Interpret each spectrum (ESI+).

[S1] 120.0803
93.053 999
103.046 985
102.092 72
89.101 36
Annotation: Ion formula probably C8H10N+. A better scan would help confirm this. Much of the strong signal is not assigned to this ion. tR 8.1 min.

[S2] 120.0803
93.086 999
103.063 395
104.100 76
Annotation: Ion formula probably C8H10N+. A better scan would help confirm this. Much of the strong signal is not assigned to this ion. tR 8.1 min.

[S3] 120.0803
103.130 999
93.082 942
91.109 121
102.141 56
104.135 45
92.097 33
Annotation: Ion formula probably C8H10N+. A better scan would help confirm this. Much of the strong signal is not assigned to this ion. tR 8.2 min.

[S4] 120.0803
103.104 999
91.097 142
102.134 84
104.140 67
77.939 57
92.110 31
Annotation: Ion formula probably C8H10N+. A better scan would help confirm this. Much of the strong signal is not assigned to this ion. tR 8.2 min.

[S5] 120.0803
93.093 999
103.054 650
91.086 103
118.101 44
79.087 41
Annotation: Ion formula probably C8H10N+. A better scan would help confirm this. Much of the strong signal is not assigned to this ion. tR 8.2 min.

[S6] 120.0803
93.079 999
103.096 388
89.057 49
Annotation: Ion formula probably C8H10N+. A better scan would help confirm this. Much of the strong signal is not assigned to this ion. tR 8.2 min.

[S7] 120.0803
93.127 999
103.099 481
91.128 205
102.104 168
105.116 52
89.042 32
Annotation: Ion formula probably C8H10N+. A better scan would help confirm this. Much of the strong signal is not assigned to this ion. tR 8.3 min.

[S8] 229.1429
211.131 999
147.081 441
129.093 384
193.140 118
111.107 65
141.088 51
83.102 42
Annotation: Ion formula probably C12H21O4+. A better scan would help confirm this. (p = 0.66). tR 8.3 min.
Annotated peaks: 211.131 C12H19O3+ (H2O lost); 147.081 C10H11O+ (C2H10O3 lost)

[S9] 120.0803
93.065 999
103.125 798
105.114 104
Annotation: Ion formula probably C8H10N+. A better scan would help confirm this. Much of the strong signal is not assigned to this ion. tR 8.3 min.

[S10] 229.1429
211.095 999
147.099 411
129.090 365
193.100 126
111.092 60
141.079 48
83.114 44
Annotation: Ion formula probably C12H21O4+. A better scan would help confirm this. Much of the strong signal is not assigned to this ion. tR 8.3 min.

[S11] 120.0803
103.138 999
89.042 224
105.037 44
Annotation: Ion formula probably C8H10N+. A better scan would help confirm this. Much of the strong signal is not assigned to this ion. tR 8.3 min.

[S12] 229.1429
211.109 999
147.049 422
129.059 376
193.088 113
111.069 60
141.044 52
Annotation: Ion formula probably C12H21O4+. A better scan would help confirm this. Much of the strong signal is not assigned to this ion. tR 8.3 min.

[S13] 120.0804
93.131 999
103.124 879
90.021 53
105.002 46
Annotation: Ion formula probably C8H10N+. A better scan would help confirm this. Much of the strong signal is not assigned to this ion. tR 8.3 min.

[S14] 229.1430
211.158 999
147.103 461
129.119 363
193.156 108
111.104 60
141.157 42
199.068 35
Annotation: Ion formula probably C12H21O4+. A better scan would help confirm this. Much of the strong signal is not assigned to this ion. tR 8.3 min.

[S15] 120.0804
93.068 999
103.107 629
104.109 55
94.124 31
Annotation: Ion formula probably C8H10N+. A better scan would help confirm this. Much of the strong signal is not assigned to this ion. tR 8.3 min.

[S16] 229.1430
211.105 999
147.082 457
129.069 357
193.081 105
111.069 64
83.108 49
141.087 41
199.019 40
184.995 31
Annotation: Ion formula probably C12H21O4+. A better scan would help confirm this. Much of the strong signal is not assigned to this ion. tR 8.3 min.

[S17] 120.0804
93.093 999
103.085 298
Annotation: Ion formula probably C8H10N+. A better scan would help confirm this. Much of the strong signal is not assigned to this ion. tR 8.3 min.

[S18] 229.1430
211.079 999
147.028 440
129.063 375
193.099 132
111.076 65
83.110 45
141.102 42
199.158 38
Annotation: Ion formula probably C12H21O4+. A better scan would help confirm this. Much of the strong signal is not assigned to this ion. tR 8.3 min.

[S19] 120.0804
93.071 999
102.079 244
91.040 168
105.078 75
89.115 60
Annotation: Ion formula probably C8H10N+. (p = 0.62). tR 8.4 min.
Annotated peaks: 93.071 C7H9+ (HCN lost)

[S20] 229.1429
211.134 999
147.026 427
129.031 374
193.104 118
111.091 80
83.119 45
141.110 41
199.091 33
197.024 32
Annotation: Ion C12H21O4+, likely [M+H]+ of C12H20O4; structure open. A better scan would help confirm this. (p = 0.72). tR 8.4 min.
Annotated peaks: 211.134 C12H19O3+ (H2O lost)

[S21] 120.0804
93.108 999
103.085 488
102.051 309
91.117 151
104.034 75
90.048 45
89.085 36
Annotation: Ion formula probably C8H10N+. A better scan would help confirm this. Much of the strong signal is not assigned to this ion. tR 8.4 min.

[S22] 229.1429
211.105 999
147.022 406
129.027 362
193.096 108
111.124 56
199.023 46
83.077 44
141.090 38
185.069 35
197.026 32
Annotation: Ion formula probably C12H21O4+. A better scan would help confirm this. Much of the strong signal is not assigned to this ion. tR 8.4 min.

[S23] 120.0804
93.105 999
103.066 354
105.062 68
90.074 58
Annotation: Ion formula probably C8H10N+. A better scan would help confirm this. Much of the strong signal is not assigned to this ion. tR 8.4 min.

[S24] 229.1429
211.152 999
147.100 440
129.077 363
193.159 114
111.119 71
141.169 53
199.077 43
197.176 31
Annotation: Composition C12H21O4+; not identified further. A better scan would help confirm this. Much of the strong signal is not assigned to this ion. tR 8.4 min.

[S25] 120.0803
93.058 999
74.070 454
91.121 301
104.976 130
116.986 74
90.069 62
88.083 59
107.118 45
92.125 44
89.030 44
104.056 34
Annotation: Ion formula probably C8H10N+. A better scan would help confirm this. (p = 0.78). tR 8.4 min.

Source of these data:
Acquired on: LTQ Orbitrap Velos (Thermo Scientific)
Run type: pooled QC
Project: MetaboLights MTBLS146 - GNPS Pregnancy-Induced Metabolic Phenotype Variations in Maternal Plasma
